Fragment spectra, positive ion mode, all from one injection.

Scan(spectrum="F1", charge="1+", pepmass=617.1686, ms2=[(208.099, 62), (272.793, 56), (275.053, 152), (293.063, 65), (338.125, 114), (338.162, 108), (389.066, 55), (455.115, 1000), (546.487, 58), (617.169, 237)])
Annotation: Likely formula C24H34O17 ([M+Na]+, ion C24H34NaO17+). Another ion of the same compound would help confirm this. Confidence 0.88. RT 118 s.
Peak formulas, by exact mass: 275.053: C12H12NaO6+; 293.063: C12H14NaO7+; 455.115: C18H24NaO12+; 617.169: C24H34NaO17+ (precursor)

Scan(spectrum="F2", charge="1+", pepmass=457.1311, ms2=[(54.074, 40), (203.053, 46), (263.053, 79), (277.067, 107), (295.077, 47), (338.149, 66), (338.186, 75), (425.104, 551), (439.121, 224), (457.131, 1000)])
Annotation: Likely formula C18H26O12 ([M+Na]+, ion C18H26NaO12+). RT 124 s.

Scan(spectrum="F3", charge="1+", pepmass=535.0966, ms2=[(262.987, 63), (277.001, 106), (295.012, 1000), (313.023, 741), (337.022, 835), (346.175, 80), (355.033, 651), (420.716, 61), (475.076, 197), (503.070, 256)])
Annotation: Mass differences fit CH4O to 503.070, C2H4O2 to 475.076, C6H12O6 to 355.033. Formula candidates: C17H27O17S+ (91% of fragment height). RT 152 s.

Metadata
Species: Morinda citrifolia
Acquired on: Orbitrap Fusion
Material: flower
Setting: botanical garden, adult live plants
Project: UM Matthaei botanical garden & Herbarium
